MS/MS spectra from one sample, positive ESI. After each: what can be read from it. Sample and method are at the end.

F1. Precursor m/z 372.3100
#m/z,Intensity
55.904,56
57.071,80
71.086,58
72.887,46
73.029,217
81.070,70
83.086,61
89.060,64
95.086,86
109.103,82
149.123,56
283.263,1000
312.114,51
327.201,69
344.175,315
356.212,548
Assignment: Ion formula probably C21H42NO4+. A better scan would help confirm this. Observed at 10.6 min.
Peak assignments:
283.263 C18H35O2+ (loss of C3H7NO2)
109.103 C8H13+
95.086 C7H11+
83.086 C6H11+
81.070 C6H9+
73.029 C3H5O2+
71.086 C5H11+
57.071 C4H9+

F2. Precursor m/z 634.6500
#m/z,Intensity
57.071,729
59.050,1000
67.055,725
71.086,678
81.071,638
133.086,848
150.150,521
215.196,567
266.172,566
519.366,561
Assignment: Ion formula probably C42H84NO2+. Observed at 10.4 min.
Peak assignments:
81.071 C6H9+
71.086 C5H11+
67.055 C5H7+
59.050 C3H7O+
57.071 C4H9+

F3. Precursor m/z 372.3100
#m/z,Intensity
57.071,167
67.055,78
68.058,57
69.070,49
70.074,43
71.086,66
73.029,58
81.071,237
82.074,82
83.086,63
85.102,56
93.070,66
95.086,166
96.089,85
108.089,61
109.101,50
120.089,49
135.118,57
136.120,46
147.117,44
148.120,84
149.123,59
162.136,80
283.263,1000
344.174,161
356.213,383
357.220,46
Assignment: Ion formula probably C21H42NO4+. Observed at 10.5 min.
Peak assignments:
283.263 C18H35O2+ (loss of C3H7NO2)
147.117 C11H15+
135.118 C10H15+
109.101 C8H13+
95.086 C7H11+
93.070 C7H9+
85.102 C6H13+
83.086 C6H11+
81.071 C6H9+
73.029 C3H5O2+
71.086 C5H11+
69.070 C5H9+
67.055 C5H7+
57.071 C4H9+

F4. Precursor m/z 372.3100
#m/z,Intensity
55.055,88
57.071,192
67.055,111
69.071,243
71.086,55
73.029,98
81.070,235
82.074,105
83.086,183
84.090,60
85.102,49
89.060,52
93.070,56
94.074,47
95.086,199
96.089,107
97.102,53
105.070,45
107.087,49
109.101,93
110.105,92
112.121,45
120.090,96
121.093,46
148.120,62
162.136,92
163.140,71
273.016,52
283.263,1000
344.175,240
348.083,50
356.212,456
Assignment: Ion formula probably C21H42NO4+. Observed at 10.5 min.
Peak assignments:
283.263 C18H35O2+ (loss of C3H7NO2)
109.101 C8H13+
107.087 C8H11+
105.070 C8H9+
97.102 C7H13+
95.086 C7H11+
93.070 C7H9+
85.102 C6H13+
83.086 C6H11+
81.070 C6H9+
73.029 C3H5O2+
71.086 C5H11+
69.071 C5H9+
67.055 C5H7+
57.071 C4H9+
55.055 C4H7+

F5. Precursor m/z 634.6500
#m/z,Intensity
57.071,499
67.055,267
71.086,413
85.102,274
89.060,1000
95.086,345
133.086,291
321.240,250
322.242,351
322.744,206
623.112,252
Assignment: Ion formula probably C42H84NO2+. Observed at 10.6 min.
Peak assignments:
95.086 C7H11+
85.102 C6H13+
71.086 C5H11+
67.055 C5H7+
57.071 C4H9+

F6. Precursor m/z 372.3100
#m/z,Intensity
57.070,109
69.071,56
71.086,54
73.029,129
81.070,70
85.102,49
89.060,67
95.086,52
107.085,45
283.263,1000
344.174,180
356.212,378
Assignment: Ion formula probably C21H42NO4+. A better scan would help confirm this. Observed at 10.4 min.
Peak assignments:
283.263 C18H35O2+ (loss of C3H7NO2)
107.085 C8H11+
95.086 C7H11+
85.102 C6H13+
81.070 C6H9+
73.029 C3H5O2+
71.086 C5H11+
69.071 C5H9+
57.070 C4H9+

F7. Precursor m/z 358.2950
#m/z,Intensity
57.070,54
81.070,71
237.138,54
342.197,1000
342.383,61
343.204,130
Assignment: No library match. No confident formula. By mass alone: 81.070 C6H9+, 57.070 C4H9+. Observed at 10.4 min.

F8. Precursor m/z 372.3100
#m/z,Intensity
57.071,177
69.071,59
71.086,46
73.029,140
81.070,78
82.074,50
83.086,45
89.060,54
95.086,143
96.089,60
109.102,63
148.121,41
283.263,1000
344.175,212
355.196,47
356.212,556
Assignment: Ion formula probably C21H42NO4+. A better scan would help confirm this. Observed at 10.5 min.
Peak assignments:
283.263 C18H35O2+ (loss of C3H7NO2)
109.102 C8H13+
95.086 C7H11+
83.086 C6H11+
81.070 C6H9+
73.029 C3H5O2+
71.086 C5H11+
69.071 C5H9+
57.071 C4H9+

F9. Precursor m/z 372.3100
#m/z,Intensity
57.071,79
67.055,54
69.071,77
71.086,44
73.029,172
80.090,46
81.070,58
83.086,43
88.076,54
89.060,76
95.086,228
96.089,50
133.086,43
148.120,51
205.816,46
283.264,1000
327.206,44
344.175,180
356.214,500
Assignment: Ion formula probably C21H42NO4+. Observed at 10.6 min.
Peak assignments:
283.264 C18H35O2+ (loss of C3H7NO2)
95.086 C7H11+
88.076 C4H10NO+
83.086 C6H11+
81.070 C6H9+
73.029 C3H5O2+
71.086 C5H11+
69.071 C5H9+
67.055 C5H7+
57.071 C4H9+

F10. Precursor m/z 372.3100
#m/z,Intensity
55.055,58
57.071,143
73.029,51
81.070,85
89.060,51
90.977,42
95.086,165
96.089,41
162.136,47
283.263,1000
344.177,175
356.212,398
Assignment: Ion formula probably C21H42NO4+. Observed at 10.5 min.
Peak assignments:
283.263 C18H35O2+ (loss of C3H7NO2)
95.086 C7H11+
81.070 C6H9+
73.029 C3H5O2+
57.071 C4H9+
55.055 C4H7+

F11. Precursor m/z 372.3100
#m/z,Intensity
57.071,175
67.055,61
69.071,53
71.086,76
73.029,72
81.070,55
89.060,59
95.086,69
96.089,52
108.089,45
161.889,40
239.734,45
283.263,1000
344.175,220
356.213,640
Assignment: Ion formula probably C21H42NO4+. A better scan would help confirm this. Observed at 10.4 min.
Peak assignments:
283.263 C18H35O2+ (loss of C3H7NO2)
95.086 C7H11+
81.070 C6H9+
73.029 C3H5O2+
71.086 C5H11+
69.071 C5H9+
67.055 C5H7+
57.071 C4H9+

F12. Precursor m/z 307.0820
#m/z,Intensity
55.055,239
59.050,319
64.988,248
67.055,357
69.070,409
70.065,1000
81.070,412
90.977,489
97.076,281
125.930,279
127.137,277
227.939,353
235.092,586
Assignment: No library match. No confident formula. By mass alone: 97.076 C5H9N2+, 81.070 C6H9+, 70.065 C4H8N+, 69.070 C5H9+, 67.055 C5H7+, 59.050 C3H7O+, 55.055 C4H7+. Possible markers: 70.065 (proline immonium). Observed at 10.5 min.

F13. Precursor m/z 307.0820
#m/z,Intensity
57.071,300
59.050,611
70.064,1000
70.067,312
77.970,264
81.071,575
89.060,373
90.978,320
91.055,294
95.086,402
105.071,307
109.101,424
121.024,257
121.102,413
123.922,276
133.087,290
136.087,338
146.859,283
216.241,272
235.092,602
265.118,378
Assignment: Ion formula probably C16H11N4O3+. This spectrum alone may not be enough to confirm it. Observed at 10.5 min.

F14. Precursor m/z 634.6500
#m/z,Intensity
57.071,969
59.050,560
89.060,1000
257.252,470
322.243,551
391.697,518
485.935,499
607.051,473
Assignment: Ion formula probably C42H84NO2+. Observed at 10.6 min.
Peak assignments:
59.050 C3H7O+
57.071 C4H9+

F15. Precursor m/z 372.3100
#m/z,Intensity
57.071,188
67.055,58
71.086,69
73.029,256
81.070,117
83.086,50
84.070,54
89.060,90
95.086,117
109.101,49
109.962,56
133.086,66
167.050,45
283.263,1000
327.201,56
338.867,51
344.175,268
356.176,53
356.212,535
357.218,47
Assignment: Ion formula probably C21H42NO4+. Observed at 10.6 min.
Peak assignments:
283.263 C18H35O2+ (loss of C3H7NO2)
109.101 C8H13+
95.086 C7H11+
83.086 C6H11+
81.070 C6H9+
73.029 C3H5O2+
71.086 C5H11+
67.055 C5H7+
57.071 C4H9+

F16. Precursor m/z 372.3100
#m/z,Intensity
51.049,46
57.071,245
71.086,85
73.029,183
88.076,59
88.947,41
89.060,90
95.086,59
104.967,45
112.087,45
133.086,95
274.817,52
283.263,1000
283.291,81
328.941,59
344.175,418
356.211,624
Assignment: Ion formula probably C21H42NO4+. A better scan would help confirm this. Observed at 10.4 min.
Peak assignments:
283.263 C18H35O2+ (loss of C3H7NO2)
95.086 C7H11+
88.076 C4H10NO+
73.029 C3H5O2+
71.086 C5H11+
57.071 C4H9+

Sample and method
Source: Papio
Instrument: Q Exactive
Study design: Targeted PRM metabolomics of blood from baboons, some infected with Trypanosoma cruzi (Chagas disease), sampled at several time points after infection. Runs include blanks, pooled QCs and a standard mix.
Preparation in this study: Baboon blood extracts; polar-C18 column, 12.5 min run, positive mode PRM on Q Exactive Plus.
Method: polar-C18, positive PRM, Q Exactive Plus
Material: blood
Title: Massive UTEP BB Pos PRM 04192019
